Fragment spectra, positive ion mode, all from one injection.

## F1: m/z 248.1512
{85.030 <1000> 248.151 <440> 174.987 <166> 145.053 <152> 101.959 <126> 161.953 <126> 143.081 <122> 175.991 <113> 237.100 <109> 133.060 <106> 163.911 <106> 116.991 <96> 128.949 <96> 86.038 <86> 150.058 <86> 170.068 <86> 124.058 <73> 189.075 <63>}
Ion formula probably C11H22NO5+. RT 0.5 min.

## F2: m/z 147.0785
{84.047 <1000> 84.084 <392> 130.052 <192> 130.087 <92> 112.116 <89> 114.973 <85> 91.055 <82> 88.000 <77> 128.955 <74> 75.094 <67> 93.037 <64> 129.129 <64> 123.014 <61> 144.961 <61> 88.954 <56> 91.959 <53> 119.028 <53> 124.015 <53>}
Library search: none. Formula: undetermined. By mass alone: 91.055 C7H7+, 84.047 C4H6NO+. Commonly read as 84.047 (glutamate or glutamine fragment), though other structures fit. RT 0.5 min.

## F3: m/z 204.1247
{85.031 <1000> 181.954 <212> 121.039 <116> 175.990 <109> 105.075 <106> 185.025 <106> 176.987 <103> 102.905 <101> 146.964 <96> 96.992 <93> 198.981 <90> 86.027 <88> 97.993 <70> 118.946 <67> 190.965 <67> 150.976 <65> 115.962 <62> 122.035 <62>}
Composition C9H18NO4+; not identified further. A better scan would help confirm this. Some main peaks are unassigned, so the spectrum may be mixed. RT 0.5 min.

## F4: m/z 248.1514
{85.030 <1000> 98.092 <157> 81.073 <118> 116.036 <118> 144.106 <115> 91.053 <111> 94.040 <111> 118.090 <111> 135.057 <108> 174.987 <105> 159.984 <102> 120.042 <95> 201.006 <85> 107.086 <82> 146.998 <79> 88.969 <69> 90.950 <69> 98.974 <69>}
Ion C11H22NO5+, likely [M+H]+ of C11H21NO5; structure open. A better scan would help confirm this. Confidence 0.82. RT 0.5 min.
Peak formulas, by exact mass: m/z 85.030 C4H5O2+; m/z 107.086 C8H11+; m/z 116.036 C4H6NO3+

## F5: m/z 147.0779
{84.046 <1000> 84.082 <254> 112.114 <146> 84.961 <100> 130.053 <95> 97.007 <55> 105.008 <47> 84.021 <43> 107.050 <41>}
Likely Glutamine, NC(=O)CCC(N)C(=O)O (C5H10N2O3, [M+H]+). A better scan would help confirm this. Confidence 0.83. RT 0.5 min.
Possible structures for C5H10N2O3 [M+H]+ (probability): Glutamine, NC(=O)CCC(N)C(=O)O (0.83); other (0.17)
Peak formulas, by exact mass: m/z 84.046 C4H6NO+ (loss of CH5NO2)

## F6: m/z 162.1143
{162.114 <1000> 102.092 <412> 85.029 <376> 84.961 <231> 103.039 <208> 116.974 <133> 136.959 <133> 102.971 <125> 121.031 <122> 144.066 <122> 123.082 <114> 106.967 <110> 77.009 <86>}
Composition C7H16NO3+; not identified further. A better scan would help confirm this. RT 0.5 min.

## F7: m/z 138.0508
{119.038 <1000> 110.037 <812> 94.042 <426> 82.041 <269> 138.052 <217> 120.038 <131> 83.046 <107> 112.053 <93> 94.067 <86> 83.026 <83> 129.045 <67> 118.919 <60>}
Ion C5H5N4O+, likely [M+H]+ of C5H4N4O; structure open. What was isolated is the M+1 isotope of that ion. Confidence 0.80. RT 0.6 min.

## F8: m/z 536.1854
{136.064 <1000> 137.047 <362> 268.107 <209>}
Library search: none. Tentative formulas, best first: C17H35N3O14P+, score 0.09. RT 0.6 min.

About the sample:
Organism: Mus musculus
Mass spectrometer: maXis
Study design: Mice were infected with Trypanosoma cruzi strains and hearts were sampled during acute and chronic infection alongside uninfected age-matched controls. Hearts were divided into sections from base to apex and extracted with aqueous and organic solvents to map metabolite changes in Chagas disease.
Health: uninfected control
Material: heart tissue
Project: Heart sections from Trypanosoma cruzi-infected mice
